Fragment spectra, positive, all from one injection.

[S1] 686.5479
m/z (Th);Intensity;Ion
169.0484;92;C8H9O4+
195.0646;69;C10H11O4+
197.0784;61;C10H13O4+
221.0431;84;C11H9O5+
223.0583;70;C11H11O5+
239.0538;506;C11H11O6+
240.0566;68;
241.0697;999;C11H13O6+
242.0725;114;
257.0632;61;C11H13O7+
259.0791;229;C11H15O7+
295.1165;247;C15H19O6+
296.1203;62;
297.1308;159;C15H21O6+
313.1263;118;C15H21O7+
315.1428;254;C15H23O7+
371.2053;118;C19H31O7+
407.2407;75;
425.2505;113;
427.2668;130;
483.3305;78;
537.3760;78;
Interpretation: Tentative composition C39H76NO8+. RT = 18.6 min

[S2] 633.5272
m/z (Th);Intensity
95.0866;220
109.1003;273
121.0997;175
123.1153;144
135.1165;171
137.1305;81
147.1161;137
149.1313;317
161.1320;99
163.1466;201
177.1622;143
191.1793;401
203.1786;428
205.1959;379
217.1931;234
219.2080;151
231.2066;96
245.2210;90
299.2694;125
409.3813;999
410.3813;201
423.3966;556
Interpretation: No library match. Candidate ion formulas, none certain: C43H69O3+ 0.32. By mass alone: 95.0866 C7H11+. RT = 18.6 min

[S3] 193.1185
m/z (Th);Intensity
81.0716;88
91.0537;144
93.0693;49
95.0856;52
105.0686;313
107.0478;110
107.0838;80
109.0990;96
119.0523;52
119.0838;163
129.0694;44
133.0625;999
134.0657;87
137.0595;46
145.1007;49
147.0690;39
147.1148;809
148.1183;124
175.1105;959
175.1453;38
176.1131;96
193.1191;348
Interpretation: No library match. Candidate ion formulas, none certain: C10H18NaO2+ 0.14. RT = 18.8 min

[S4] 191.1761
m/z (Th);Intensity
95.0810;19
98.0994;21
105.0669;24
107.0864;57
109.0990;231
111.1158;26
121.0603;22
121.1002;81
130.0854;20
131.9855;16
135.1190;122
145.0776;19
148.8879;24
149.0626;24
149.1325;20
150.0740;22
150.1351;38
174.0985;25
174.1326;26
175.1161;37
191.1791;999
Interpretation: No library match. No formula scored well. By mass alone: 111.1158 C8H15+. RT = 18.6 min

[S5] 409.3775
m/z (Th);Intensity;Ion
95.0854;148;C7H11+
107.0849;62;C8H11+
109.1008;230;C8H13+
121.1008;99;C9H13+
123.1160;116;C9H15+
135.1162;159;C10H15+
137.1316;87;C10H17+
147.1156;64;C11H15+
149.1321;356;C11H17+
163.1473;122;C12H19+
177.1634;75;C13H21+
189.1627;74;C14H21+
191.1790;662;C14H23+
192.1816;97;
203.1785;290;C15H23+
205.1943;447;C15H25+
206.1975;72;
217.1940;226;C16H25+
219.2100;113;C16H27+
231.2087;65;C17H27+
299.2709;64;C22H35+
409.3827;999;precursor
Interpretation: Tentative composition C30H49+. This scan alone may not settle the call. RT = 18.6 min

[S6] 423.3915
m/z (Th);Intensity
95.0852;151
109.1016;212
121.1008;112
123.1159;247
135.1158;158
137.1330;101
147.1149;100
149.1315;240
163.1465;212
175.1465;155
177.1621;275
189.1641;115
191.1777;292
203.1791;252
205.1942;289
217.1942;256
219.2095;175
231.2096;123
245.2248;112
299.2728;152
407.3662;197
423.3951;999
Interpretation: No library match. Candidate ion formulas, none certain: C26H51N2O2+ 0.13. By mass alone: 137.1330 C10H17+, 109.1016 C8H13+. RT = 18.7 min

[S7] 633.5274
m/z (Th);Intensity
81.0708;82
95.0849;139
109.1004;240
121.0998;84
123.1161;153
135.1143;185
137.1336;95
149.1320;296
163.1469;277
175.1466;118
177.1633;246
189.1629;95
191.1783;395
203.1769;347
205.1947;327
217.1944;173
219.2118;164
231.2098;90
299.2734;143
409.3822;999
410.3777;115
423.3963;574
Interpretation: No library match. Candidate ion formulas, none certain: C43H69O3+ 0.20. By mass alone: 137.1336 C10H17+, 81.0708 C6H9+. RT = 18.6 min

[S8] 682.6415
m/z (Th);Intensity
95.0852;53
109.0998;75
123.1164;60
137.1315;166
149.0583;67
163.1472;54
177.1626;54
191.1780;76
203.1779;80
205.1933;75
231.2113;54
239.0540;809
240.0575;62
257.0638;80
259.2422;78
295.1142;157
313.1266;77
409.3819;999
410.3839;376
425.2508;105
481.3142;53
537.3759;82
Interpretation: Tentative composition C46H84NO2+. This scan alone may not settle the call. RT = 18.7 min

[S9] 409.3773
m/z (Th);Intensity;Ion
95.0856;200;C7H11+
107.0848;99;C8H11+
109.1006;287;C8H13+
121.1007;154;C9H13+
123.1165;189;C9H15+
135.1160;231;C10H15+
137.1317;117;C10H17+
147.1155;82;C11H15+
149.1319;415;C11H17+
163.1470;214;C12H19+
175.1471;72;C13H19+
177.1626;124;C13H21+
189.1631;100;C14H21+
191.1787;654;C14H23+
192.1820;103;
203.1783;380;C15H23+
205.1941;431;C15H25+
217.1942;256;C16H25+
219.2091;129;C16H27+
231.2093;104;C17H27+
299.2710;75;C22H35+
409.3821;999;precursor
Interpretation: Tentative composition C30H49+. This scan alone may not settle the call. RT = 18.7 min

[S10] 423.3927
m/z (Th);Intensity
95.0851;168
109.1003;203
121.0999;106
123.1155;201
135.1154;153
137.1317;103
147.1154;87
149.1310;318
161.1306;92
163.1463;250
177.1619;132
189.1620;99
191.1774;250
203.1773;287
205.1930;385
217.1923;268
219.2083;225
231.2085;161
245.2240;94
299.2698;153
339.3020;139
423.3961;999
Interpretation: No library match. Candidate ion formulas, none certain: C26H51N2O2+ 0.50. RT = 18.8 min

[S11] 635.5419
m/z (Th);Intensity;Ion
81.0689;97;C6H9+
95.0853;143;C7H11+
109.0996;179;C8H13+
121.1006;174;C9H13+
123.1167;118;C9H15+
137.1300;162;
149.1312;271;C11H17+
161.1304;128;C12H17+
163.1466;213;C12H19+
167.1080;145;C10H15O2+
177.1616;130;C13H21+
187.1458;104;C14H19+
189.1596;98;
191.1775;356;C14H23+
203.1767;393;C15H23+
205.1917;235;
217.1927;124;C16H25+
409.3785;999;C30H49+
410.3822;300;
423.3928;256;C31H51+
601.4785;529;
602.4841;167;
Interpretation: Tentative composition C43H71O3+. RT = 18.8 min

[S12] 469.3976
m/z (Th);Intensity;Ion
81.0698;89;C6H9+
95.0844;111;C7H11+
109.0997;213;C8H13+
119.0855;80;C9H11+
123.1150;176;C9H15+
135.1149;137;C10H15+
137.1307;79;C10H17+
149.1302;206;
161.1296;81;
163.1461;261;C12H19+
189.1629;261;C14H21+
191.1777;999;C14H23+
192.1812;156;
203.1763;191;
205.1931;183;C15H25+
217.1946;273;C16H25+
219.2092;561;C16H27+
299.2712;73;C22H35+
409.3798;806;C30H49+
410.3817;352;
433.2946;179;
469.3983;684;precursor
Interpretation: C32H53O2+; most likely C32H52O2 as [M+H]+. No structure assigned. Class: Prenol lipids. RT = 18.8 min.
Candidates for C32H52O2 [M+H]+, with the chance of each: beta-amyrin acetate, CC(=O)OC1CCC2(C)C(CCC3(C)C2CC=C2C4CC(C)(C)CCC4(C)CCC23C)C1(C)C 0.07; CC(=O)OC1CCC2(C)C(CCC3(C)C2CC=C2C4C(C)C(C)CCC4(C)CCC23C)C1(C)C 0.07; none of these 0.86

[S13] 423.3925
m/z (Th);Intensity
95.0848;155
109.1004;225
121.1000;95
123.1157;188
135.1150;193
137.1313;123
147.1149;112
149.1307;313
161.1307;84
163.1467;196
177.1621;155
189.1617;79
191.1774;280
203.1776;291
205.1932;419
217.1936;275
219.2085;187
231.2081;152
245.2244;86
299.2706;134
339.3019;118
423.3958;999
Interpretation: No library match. Candidate ion formulas, none certain: C26H51N2O2+ 0.47. RT = 18.8 min

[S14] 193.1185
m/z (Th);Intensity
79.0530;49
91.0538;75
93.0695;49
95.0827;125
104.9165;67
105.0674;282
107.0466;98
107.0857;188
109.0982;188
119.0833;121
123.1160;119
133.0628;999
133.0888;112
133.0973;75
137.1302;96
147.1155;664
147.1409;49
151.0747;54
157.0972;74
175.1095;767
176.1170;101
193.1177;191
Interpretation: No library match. Candidate ion formulas, none certain: C10H18NaO2+ 0.08. RT = 18.8 min

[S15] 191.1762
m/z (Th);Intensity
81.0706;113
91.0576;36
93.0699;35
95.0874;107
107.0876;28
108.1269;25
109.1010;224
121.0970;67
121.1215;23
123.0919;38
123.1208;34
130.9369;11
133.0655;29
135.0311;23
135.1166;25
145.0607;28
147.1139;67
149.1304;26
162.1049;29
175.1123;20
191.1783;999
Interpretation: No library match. No formula scored well. Neutral losses: C3H6 to 149.1304. RT = 18.7 min

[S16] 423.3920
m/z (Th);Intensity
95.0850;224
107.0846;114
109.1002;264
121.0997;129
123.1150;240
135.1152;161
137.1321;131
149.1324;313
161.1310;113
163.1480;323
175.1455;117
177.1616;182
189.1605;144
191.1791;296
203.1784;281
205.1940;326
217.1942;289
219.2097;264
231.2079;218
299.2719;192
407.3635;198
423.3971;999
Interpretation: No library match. Candidate ion formulas, none certain: C26H51N2O2+ 0.38. RT = 18.7 min

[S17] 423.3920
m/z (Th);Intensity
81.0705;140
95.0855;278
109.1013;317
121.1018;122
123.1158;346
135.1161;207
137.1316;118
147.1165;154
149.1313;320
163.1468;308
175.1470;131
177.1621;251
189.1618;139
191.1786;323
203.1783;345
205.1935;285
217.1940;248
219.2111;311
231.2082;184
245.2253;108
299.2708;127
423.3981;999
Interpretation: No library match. Candidate ion formulas, none certain: C26H51N2O2+ 0.37. By mass alone: 121.1018 C9H13+, 81.0705 C6H9+. RT = 18.6 min

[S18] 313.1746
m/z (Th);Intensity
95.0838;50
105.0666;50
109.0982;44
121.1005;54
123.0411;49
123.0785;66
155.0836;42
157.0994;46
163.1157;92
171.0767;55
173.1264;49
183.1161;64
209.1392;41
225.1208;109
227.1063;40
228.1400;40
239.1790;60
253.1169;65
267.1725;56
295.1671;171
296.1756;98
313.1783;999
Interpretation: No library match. Candidate ion formulas, none certain: C15H25N2O5+ 0.81. Top candidate: [M+H]+ of C15H24N2O5. If C15H25N2O5+: fragments: 295.1671 C15H23N2O4+, 267.1725 C14H23N2O3+, 253.1169 C12H17N2O4+, 225.1208 C11H17N2O3+, 209.1392 C9H21O5+, 183.1161 C14H15+, 173.1264 C8H17N2O2+, 171.0767 C7H11N2O3+, 157.0994 C12H13+, 155.0836 C12H11+, 123.0785 C8H11O+, 123.0411 C2H7N2O4+, 121.1005 C9H13+, 105.0666 C3H9N2O2+, 95.0838 C7H11+. RT = 18.7 min

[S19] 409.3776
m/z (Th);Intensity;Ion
95.0854;133;C7H11+
107.0853;65;C8H11+
109.1010;196;C8H13+
121.1005;89;C9H13+
123.1164;122;C9H15+
135.1162;157;C10H15+
137.1316;88;C10H17+
147.1163;54;C11H15+
149.1320;347;C11H17+
163.1472;126;C12H19+
177.1631;67;C13H21+
189.1626;77;C14H21+
191.1788;694;C14H23+
192.1816;100;
203.1783;268;C15H23+
205.1944;456;C15H25+
206.1978;72;
217.1943;216;C16H25+
219.2095;120;C16H27+
231.2095;57;C17H27+
299.2720;61;C22H35+
409.3827;999;precursor
Interpretation: Composition C30H49+; not identified further. This scan alone may not settle the call. RT = 18.6 min

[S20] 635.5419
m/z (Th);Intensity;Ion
95.0846;188;C7H11+
109.0977;166;
121.0992;171;C9H13+
123.1144;189;
137.1299;168;
149.1281;241;
163.1457;173;
167.1054;155;C10H15O2+
177.1595;103;
189.1613;99;C14H21+
191.1792;346;C14H23+
203.1783;561;C15H23+
205.1917;211;
217.1962;340;C16H25+
219.2113;96;C16H27+
231.2100;140;C17H27+
409.3790;999;C30H49+
410.3865;264;
423.3968;260;C31H51+
577.4915;107;C40H65O2+
601.4873;516;
602.4841;258;
Interpretation: Tentative composition C43H71O3+. RT = 18.8 min

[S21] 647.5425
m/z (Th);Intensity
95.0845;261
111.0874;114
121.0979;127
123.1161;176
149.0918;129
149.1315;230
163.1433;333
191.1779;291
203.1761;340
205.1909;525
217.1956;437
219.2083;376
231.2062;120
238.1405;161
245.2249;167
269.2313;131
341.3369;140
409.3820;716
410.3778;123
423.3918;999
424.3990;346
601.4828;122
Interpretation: Tentative composition C40H72NO5+. The selected precursor is its M+1 isotope peak. RT = 18.8 min

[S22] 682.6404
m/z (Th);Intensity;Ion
95.0866;58;C7H11+
109.1010;96;C8H13+
123.1163;50;C9H15+
137.1312;178;C10H17+
149.1307;38;
163.1477;42;C12H19+
177.1611;52;
179.1794;48;C13H23+
191.1784;82;C14H23+
193.1926;37;
203.1788;43;C15H23+
205.1933;70;C15H25+
217.1926;45;C16H25+
229.1944;40;C17H25+
231.2094;48;C17H27+
239.0524;40;
257.2251;38;
259.2397;85;C19H31+
271.2427;56;C20H31+
409.3811;999;C30H49+
410.3840;368;
411.3837;39;
Interpretation: Tentative composition C46H84NO2+. This scan alone may not settle the call. RT = 18.8 min

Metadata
Source: Euphorbia lathyris
Instrument: Maxis II q-TOF
Study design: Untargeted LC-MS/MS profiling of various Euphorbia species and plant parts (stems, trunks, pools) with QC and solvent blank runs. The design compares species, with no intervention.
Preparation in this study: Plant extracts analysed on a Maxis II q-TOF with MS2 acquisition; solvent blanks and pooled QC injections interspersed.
Material: stem
Study: Various plant parts
